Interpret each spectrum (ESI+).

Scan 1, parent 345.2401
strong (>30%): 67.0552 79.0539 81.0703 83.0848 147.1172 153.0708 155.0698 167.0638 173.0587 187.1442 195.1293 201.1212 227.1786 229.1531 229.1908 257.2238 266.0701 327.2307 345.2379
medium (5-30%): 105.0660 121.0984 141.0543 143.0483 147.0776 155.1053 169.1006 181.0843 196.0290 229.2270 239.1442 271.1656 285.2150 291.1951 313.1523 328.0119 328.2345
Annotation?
Best ion formula, uncertain: C20H34NaO3+.

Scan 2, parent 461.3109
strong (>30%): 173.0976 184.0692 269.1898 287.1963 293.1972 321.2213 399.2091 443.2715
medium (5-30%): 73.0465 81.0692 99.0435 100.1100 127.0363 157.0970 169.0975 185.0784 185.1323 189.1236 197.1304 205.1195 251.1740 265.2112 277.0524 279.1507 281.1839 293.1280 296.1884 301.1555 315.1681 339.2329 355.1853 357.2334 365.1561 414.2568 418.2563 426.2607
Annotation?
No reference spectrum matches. Formula: undetermined. Small ions: 157.0970 C7H13N2O2+, 99.0435 C5H7O2+.

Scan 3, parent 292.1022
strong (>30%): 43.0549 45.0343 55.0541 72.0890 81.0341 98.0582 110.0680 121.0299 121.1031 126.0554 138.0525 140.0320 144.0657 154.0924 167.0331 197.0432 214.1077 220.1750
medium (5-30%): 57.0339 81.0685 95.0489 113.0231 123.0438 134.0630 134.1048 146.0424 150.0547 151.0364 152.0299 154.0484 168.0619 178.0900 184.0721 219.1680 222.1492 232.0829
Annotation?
Best ion formula, uncertain: C11H18NO8+. This ion alone may not settle the call. (p = 0.69).
Peak formulas, by exact mass: 43.0549: C3H7+ | 45.0343: C2H5O+ | 55.0541: C4H7+ | 57.0339: C3H5O+ | 81.0341: C5H5O+ | 95.0489: C6H7O+ | 113.0231: C5H5O3+ | 123.0438: C7H7O2+ | 126.0554: C6H8NO2+ | 144.0657: C6H10NO3+ | 150.0547: C8H8NO2+ | 167.0331: C8H7O4+ | 184.0721: C9H12O4+• | 197.0432: C9H9O5+ (C2H9NO3 lost) | 214.1077: C10H16NO4+ (CH2O4 lost)

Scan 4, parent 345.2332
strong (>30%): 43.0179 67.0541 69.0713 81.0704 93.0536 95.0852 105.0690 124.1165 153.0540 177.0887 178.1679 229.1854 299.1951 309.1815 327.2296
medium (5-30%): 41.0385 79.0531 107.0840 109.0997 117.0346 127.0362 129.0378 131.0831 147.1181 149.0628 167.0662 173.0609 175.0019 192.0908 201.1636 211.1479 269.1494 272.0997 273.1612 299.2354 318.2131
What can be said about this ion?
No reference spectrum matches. Formula: undetermined. Small ions: 95.0852 C7H11+, 67.0541 C5H7+, 43.0179 C2H3O+, 41.0385 C3H5+.

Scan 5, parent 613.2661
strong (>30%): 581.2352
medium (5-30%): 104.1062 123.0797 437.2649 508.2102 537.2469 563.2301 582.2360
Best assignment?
Best ion formula, uncertain: C34H37N4O7+. This scan alone may not settle the call.

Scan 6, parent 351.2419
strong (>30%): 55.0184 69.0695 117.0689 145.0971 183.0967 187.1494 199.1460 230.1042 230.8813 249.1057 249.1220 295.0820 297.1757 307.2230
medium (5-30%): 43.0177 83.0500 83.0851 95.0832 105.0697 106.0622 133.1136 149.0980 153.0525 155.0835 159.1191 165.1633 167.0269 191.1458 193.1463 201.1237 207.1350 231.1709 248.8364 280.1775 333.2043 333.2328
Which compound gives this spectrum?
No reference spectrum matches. Formula: undetermined. Small ions: 165.1633 C12H21+, 145.0971 C6H13N2O2+, 105.0697 C8H9+, 83.0851 C6H11+, 69.0695 C5H9+, 43.0177 C2H3O+.

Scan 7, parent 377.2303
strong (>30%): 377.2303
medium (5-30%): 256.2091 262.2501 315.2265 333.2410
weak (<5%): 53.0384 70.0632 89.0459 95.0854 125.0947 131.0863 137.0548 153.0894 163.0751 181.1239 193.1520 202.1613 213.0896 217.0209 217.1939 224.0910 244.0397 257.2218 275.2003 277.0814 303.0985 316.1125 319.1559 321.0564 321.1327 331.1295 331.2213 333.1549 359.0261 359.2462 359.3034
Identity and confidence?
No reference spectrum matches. Formula: undetermined. Losses from the precursor: CO2 to 333.2410. Small ions: 95.0854 C7H11+, 53.0384 C4H5+.

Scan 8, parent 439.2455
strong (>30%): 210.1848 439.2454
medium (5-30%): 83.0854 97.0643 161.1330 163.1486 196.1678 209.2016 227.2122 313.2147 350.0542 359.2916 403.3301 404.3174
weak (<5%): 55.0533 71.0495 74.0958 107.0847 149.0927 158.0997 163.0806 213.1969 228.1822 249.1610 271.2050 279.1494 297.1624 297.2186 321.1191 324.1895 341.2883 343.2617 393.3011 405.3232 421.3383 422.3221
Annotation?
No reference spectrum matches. Formula: undetermined. Small ions: 97.0643 C6H9O+, 83.0854 C6H11+, 71.0495 C4H7O+.

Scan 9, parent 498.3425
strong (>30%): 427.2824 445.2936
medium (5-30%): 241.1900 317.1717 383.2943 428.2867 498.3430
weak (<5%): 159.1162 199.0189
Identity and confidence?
Ion C27H48NO7+, likely [M+NH4]+ of C27H44O7; structure open. (p = 0.80).
Peak formulas, by exact mass: 159.1162: C12H15+ | 383.2943: C26H39O2+ | 427.2824: C27H39O4+ (H9NO3 lost) | 445.2936: C27H41O5+ (2 H2O + NH3 lost) | 498.3430: C27H48NO7+ (precursor)

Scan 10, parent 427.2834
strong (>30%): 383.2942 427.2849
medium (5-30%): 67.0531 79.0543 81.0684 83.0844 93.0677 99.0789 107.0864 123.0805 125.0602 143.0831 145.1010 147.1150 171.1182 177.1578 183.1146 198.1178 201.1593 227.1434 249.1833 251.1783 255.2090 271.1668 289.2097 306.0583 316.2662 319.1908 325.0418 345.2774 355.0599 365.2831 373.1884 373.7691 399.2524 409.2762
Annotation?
The ion is C27H39O4+. May be an in-source fragment.

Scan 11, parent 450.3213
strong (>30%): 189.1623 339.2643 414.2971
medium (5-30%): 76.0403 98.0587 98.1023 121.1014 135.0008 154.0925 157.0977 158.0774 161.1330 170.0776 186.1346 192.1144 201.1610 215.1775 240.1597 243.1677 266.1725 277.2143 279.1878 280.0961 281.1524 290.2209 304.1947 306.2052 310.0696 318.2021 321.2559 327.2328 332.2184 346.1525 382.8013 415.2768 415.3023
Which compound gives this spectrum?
The ion is C26H44NO5+.

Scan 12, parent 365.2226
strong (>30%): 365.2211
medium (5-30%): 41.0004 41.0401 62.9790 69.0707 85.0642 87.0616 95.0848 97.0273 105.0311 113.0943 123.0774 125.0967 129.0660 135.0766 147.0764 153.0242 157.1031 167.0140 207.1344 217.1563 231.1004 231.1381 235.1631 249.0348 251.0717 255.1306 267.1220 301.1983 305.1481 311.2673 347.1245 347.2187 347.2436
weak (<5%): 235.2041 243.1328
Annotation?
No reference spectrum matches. Formula: undetermined. Small ions: 147.0764 C5H11N2O3+, 129.0660 C5H9N2O2+.

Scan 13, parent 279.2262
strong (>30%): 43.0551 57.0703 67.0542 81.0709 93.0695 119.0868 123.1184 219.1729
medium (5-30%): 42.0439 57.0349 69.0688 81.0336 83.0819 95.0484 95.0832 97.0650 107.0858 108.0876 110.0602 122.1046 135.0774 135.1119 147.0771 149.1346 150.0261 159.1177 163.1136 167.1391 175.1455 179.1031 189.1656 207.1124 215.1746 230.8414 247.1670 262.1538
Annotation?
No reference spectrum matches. Formula: undetermined. Small ions: 67.0542 C5H7+.

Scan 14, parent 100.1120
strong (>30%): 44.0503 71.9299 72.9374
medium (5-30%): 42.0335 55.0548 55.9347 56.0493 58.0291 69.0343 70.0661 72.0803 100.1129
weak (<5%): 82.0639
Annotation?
Ion C6H14N+, likely [M+H]+ of C6H13N; structure open.

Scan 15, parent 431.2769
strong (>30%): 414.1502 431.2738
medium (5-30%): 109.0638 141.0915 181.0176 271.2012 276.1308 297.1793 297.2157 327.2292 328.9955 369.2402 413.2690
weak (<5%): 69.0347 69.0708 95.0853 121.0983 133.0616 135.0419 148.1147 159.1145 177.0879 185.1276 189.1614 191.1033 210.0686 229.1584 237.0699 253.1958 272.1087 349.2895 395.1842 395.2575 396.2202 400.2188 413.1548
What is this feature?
Best ion formula, uncertain: C24H40NaO5+. The call may need more than this one scan.

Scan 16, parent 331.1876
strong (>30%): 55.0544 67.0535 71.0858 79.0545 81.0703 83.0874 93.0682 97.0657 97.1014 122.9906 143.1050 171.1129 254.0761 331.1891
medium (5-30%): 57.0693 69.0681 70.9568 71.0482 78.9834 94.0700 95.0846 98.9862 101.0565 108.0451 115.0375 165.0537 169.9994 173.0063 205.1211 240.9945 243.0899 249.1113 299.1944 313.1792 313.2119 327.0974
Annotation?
Best ion formula, uncertain: C18H28NaO4+.

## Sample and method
Organism: Homo sapiens
Instrument: 6545 Q-TOF LC/MS
Dataset: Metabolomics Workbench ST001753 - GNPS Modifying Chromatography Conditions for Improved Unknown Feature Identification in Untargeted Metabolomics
